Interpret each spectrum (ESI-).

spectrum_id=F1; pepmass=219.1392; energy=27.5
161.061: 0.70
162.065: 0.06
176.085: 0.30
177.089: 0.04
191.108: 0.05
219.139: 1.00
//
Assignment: Tentative composition C14H19O2-. (p = 0.83).
Assigned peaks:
- 219.139 precursor
- 191.108 C12H15O2- (loss of C2H4)
- 176.085 C11H12O2-•
- 161.061 C10H9O2- (loss of C4H10)

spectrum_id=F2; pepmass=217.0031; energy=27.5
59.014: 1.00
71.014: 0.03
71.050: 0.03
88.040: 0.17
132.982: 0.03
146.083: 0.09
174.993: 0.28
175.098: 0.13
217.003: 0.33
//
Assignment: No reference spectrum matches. Tentative formulas, best first: C4H11O6P2- 0.20. Losses from the precursor: C2H2O to 174.993. By mass alone: 59.014 C2H3O2-.

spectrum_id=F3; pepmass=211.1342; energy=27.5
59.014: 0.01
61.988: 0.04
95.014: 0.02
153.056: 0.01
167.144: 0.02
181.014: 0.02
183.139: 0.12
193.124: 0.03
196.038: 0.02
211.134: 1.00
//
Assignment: Tentative composition C12H19O3-. This spectrum alone may not be enough to confirm it. (p = 0.59).
Assigned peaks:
- 211.134 precursor
- 193.124 C12H17O2- (loss of H2O)
- 183.139 C11H19O2- (loss of CO)
- 167.144 C11H19O- (loss of CO2)
- 153.056 C8H9O3- (loss of C4H10)
- 95.014 C5H3O2- (loss of C7H16O)
- 59.014 C2H3O2- (loss of C10H16O)

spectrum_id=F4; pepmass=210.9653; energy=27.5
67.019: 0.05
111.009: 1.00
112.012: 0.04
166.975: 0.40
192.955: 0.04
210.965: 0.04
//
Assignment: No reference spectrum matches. No formula scored well. Losses from the precursor: CO2 to 166.975.

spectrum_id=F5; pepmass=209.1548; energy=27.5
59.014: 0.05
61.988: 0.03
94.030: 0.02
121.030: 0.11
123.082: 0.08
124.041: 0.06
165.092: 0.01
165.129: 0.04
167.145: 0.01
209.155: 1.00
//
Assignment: Tentative composition C13H21O2-.

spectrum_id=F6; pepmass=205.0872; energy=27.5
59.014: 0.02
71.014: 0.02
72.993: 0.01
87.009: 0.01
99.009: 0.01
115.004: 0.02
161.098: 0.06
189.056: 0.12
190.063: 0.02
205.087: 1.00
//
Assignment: Tentative composition C12H13O3-. (p = 0.74).
Possible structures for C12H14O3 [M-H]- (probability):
- CC1=c2c(C)c(O)cc(O)c2=COC1C 0.12
- 1-(3-hydroxy-2-methoxy-6-prop-1-enylphenyl)ethanone, CC=Cc1ccc(O)c(OC)c1C(C)=O 0.03
- 6,8-dihydroxy-3,3-dimethyl-2,4-dihydronaphthalen-1-one, CC1(C)CC(=O)c2c(O)cc(O)cc2C1 0.03
- other 0.82
Assigned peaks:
- 205.087 precursor
- 189.056 C11H9O3- (loss of CH4)
- 161.098 C11H13O- (loss of CO2)
- 99.009 C4H3O3- (loss of C8H10)
- 87.009 C3H3O3- (loss of C9H10)
- 72.993 C2HO3- (loss of C10H12)
- 71.014 C3H3O2- (loss of C9H10O)
- 59.014 C2H3O2- (loss of C10H10O)

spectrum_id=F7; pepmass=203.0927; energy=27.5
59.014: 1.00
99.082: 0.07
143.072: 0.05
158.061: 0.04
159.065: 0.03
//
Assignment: Likely formula C9H16O5 ([M-H]-, ion C9H15O5-). (p = 0.90).
Assigned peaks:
- 143.072 C7H11O3- (loss of C2H4O2)
- 99.082 C6H11O- (loss of C3H4O4)
- 59.014 C2H3O2- (loss of C7H12O3)

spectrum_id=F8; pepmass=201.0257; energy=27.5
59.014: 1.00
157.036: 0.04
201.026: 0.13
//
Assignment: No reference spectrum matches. Tentative formulas, best first: C5H13O4S2- 0.31.

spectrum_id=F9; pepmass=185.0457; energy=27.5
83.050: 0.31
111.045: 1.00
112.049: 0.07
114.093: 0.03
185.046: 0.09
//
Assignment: Tentative composition C8H9O5-. (p = 0.79).
Assigned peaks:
- 185.046 precursor
- 111.045 C6H7O2- (loss of C2H2O3)
- 83.050 C5H7O- (loss of C3H2O4)

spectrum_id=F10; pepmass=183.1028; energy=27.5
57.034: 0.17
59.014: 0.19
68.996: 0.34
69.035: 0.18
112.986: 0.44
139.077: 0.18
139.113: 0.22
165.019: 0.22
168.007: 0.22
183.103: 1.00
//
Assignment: Likely formula C10H16O3 ([M-H]-, ion C10H15O3-).

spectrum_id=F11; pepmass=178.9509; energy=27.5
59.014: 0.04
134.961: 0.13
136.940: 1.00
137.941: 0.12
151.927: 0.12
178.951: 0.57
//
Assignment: Reads as inorganic or metal-containing ion. (p = 0.80).

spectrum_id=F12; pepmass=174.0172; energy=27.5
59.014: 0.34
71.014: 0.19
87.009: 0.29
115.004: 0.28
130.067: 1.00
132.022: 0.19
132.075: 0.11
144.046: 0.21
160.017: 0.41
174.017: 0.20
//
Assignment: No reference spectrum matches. No formula scored well. By mass alone: 115.004 C4H3O4-, 71.014 C3H3O2-, 59.014 C2H3O2-.

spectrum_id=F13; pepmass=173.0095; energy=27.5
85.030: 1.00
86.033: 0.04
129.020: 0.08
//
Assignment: [M-H]- of C6H6O6, probably Aconitic acid, O=C(O)C=C(CC(=O)O)C(=O)O. Class: Carboxylic acids and derivatives. (p = 0.86).
Possible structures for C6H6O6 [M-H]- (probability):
- Aconitic acid, O=C(O)C=C(CC(=O)O)C(=O)O 0.86
- other 0.14
Assigned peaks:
- 129.020 C5H5O4- (loss of CO2)
- 85.030 C4H5O2- (loss of C2O4)

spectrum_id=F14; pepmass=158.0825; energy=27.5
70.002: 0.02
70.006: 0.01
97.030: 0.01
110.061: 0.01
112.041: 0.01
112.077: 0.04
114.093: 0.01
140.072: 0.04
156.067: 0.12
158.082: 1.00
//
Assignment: Ion formula C7H12NO3-; adduct and structure open.

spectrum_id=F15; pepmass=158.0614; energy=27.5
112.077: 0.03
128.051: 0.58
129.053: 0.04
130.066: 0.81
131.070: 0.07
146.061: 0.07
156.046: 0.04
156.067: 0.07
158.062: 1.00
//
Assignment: [M-H]- of C10H9NO; best candidate, uncertain: Indole-3-acetaldehyde, O=CCc1c[nH]c2ccccc12. Class: Indoles and derivatives. (p = 0.58).
Possible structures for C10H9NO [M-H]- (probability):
- Indole-3-acetaldehyde, O=CCc1c[nH]c2ccccc12 0.58
- other 0.42
Assigned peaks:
- 158.062 precursor
- 130.066 C9H8N- (loss of CO)
- 128.051 C9H6N- (loss of CH2O)

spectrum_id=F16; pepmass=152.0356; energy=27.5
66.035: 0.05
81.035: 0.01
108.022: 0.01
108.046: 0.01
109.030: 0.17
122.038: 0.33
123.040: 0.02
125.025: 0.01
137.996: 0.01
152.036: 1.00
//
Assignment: Ion formula C7H6NO3-; adduct and structure open.

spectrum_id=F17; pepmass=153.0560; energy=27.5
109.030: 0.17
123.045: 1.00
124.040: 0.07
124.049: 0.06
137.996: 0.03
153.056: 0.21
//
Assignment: [M-H]- of C8H10O3; best candidate, uncertain: Hydroxytyrosol, OCCc1ccc(O)c(O)c1. Class: Phenols. (p = 0.67).
Possible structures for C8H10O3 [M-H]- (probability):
- Hydroxytyrosol, OCCc1ccc(O)c(O)c1 0.67
- 5-hydroxy-2-oxabicyclo[3.3.1]non-7-en-6-one, O=C1C=CC2CC1(O)CCO2 0.06
- 4-hydroxy-4-(2-hydroxyethyl)cyclohexa-2,5-dien-1-one, O=C1C=CC(O)(CCO)C=C1 0.04
- other 0.23
Assigned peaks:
- 153.056 precursor
- 123.045 C7H7O2- (loss of CH2O)
- 109.030 C6H5O2- (loss of C2H4O)

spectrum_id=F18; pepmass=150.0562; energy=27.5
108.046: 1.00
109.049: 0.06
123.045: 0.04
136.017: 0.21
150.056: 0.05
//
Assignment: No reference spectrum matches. Tentative formulas, best first: C8H8NO2- 0.66. The first would be C8H9NO2 as [M-H]-. Losses from the precursor: C2H2O to 108.046. By mass alone: 108.046 C6H6NO-.

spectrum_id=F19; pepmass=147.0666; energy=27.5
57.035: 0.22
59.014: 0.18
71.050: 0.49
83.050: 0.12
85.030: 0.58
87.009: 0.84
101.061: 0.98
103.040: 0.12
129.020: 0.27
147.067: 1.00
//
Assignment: Tentative composition C6H11O4-. This spectrum alone may not be enough to confirm it. (p = 0.67).
Assigned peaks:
- 147.067 precursor
- 103.040 C4H7O3- (loss of C2H4O)
- 101.061 C5H9O2- (loss of CH2O2)
- 87.009 C3H3O3- (loss of C3H8O)
- 85.030 C4H5O2- (loss of C2H6O2)
- 83.050 C5H7O- (loss of CH2O2 + H2O)
- 71.050 C4H7O- (loss of C2H4O3)
- 59.014 C2H3O2- (loss of C4H8O2)
- 57.035 C3H5O- (loss of C3H6O3)

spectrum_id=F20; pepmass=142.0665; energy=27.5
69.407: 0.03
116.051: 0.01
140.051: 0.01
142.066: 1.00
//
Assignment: Likely formula C10H9N ([M-H]-, ion C10H8N-).

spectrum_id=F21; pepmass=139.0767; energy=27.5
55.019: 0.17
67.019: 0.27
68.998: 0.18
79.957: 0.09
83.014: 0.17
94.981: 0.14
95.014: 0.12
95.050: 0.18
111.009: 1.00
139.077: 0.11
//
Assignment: Likely formula C8H12O2 ([M-H]-, ion C8H11O2-).

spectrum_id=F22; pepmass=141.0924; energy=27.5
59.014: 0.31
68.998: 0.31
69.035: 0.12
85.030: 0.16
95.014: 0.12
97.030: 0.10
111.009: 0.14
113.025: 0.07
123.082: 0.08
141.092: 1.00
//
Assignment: Tentative composition C8H13O2-. (p = 0.88).
Assigned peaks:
- 141.092 precursor
- 123.082 C8H11O- (loss of H2O)
- 97.030 C5H5O2- (loss of C3H8)
- 85.030 C4H5O2- (loss of C4H8)
- 69.035 C4H5O- (loss of C4H8O)
- 68.998 C3HO2- (loss of C5H12)
- 59.014 C2H3O2- (loss of C6H10)

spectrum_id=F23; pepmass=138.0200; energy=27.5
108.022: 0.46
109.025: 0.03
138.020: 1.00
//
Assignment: Ion formula C6H4NO3-; adduct and structure open.

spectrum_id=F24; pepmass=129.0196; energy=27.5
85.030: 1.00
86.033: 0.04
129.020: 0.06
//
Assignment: Likely formula C5H6O4 ([M-H]-, ion C5H5O4-). (p = 0.88).
Possible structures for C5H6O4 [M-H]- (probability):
- Itaconic acid, C=C(CC(=O)O)C(=O)O 0.36
- other 0.64
Assigned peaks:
- 129.020 precursor
- 85.030 C4H5O2- (loss of CO2)

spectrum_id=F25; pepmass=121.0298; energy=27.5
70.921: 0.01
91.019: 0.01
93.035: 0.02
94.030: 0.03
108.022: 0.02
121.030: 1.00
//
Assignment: Likely formula C7H6O2 ([M-H]-, ion C7H5O2-). (p = 0.95).
Possible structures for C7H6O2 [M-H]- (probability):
- 2-Hydroxybenzaldehyde, O=Cc1ccccc1O 0.36
- other 0.64
Assigned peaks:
- 121.030 precursor
- 108.022 C6H4O2-•
- 93.035 C6H5O- (loss of CO)

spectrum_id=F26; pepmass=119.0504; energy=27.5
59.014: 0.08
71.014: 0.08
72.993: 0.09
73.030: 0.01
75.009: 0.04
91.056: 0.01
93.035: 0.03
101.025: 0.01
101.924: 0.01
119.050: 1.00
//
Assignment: Likely formula C8H8O ([M-H]-, ion C8H7O-).

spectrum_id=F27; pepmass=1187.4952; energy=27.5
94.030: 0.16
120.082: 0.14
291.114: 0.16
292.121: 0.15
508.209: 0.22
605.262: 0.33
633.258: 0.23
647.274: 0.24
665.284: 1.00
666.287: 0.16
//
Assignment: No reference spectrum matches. No formula scored well. By mass alone: 120.082 C8H10N-, 94.030 C5H4NO-.

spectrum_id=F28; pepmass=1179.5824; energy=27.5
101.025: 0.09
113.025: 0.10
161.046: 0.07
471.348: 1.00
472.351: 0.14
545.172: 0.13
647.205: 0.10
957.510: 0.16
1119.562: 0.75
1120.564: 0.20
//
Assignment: Likely formula C54H88O24 ([M+CH3COO]-, ion C56H91O26-). (p = 0.76).
Assigned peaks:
- 1119.562 C54H87O24- (loss of C2H4O2)
- 957.510 C48H77O19-
- 471.348 C30H47O4-
- 161.046 C6H9O5-
- 113.025 C5H5O3-
- 101.025 C4H5O3-

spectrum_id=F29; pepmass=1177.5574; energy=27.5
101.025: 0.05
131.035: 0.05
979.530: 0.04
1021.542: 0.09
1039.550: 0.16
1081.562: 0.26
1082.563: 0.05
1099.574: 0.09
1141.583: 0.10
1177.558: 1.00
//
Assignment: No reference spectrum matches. No formula scored well. Losses from the precursor: HCl to 1141.583. By mass alone: 131.035 C5H7O4-, 101.025 C4H5O3-.

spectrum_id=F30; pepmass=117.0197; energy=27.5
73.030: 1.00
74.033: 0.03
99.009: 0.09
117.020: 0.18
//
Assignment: [M-H]- of C4H6O4, probably Succinic acid, O=C(O)CCC(=O)O. (p = 0.73).
Possible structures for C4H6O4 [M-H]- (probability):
- Succinic acid, O=C(O)CCC(=O)O 0.73
- other 0.27
Assigned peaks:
- 117.020 precursor
- 99.009 C4H3O3- (loss of H2O)
- 73.030 C3H5O2- (loss of CO2)

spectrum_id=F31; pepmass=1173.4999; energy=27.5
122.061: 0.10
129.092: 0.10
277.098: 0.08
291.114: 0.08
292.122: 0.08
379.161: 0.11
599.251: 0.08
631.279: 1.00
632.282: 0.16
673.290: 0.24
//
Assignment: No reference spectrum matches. No formula scored well. By mass alone: 129.092 C7H13O2-, 122.061 C7H8NO-.

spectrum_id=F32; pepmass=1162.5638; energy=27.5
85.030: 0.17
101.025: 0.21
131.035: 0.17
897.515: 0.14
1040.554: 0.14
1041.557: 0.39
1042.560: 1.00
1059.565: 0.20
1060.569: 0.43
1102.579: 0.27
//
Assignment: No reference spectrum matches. No formula scored well. By mass alone: 131.035 C5H7O4-, 101.025 C4H5O3-, 85.030 C4H5O2-.

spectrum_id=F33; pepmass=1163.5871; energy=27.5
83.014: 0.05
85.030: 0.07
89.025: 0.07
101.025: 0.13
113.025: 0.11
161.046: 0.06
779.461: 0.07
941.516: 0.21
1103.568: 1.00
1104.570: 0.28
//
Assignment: Tentative composition C56H91O25-. (p = 0.51).
Assigned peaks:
- 1103.568 C54H87O23- (loss of C2H4O2)
- 941.516 C41H81O23-
- 779.461 C42H67O13-
- 161.046 C6H9O5-
- 113.025 C5H5O3-
- 101.025 C4H5O3-
- 89.025 C3H5O3-
- 85.030 C4H5O2-
- 83.014 C4H3O2-

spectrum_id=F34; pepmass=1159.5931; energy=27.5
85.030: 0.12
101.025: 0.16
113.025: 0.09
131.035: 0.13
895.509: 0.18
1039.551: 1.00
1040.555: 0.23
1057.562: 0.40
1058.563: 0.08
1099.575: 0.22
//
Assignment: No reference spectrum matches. No formula scored well. Losses from the precursor: C2H4O2 to 1099.575. By mass alone: 131.035 C5H7O4-, 113.025 C5H5O3-, 101.025 C4H5O3-, 85.030 C4H5O2-.

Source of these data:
Species named by the depositors: Ziziphus jujuba
Instrument: Q Exactive
Study: Reference metabolome of Ziziphus jujuba, several tissues, redundant spectra removed
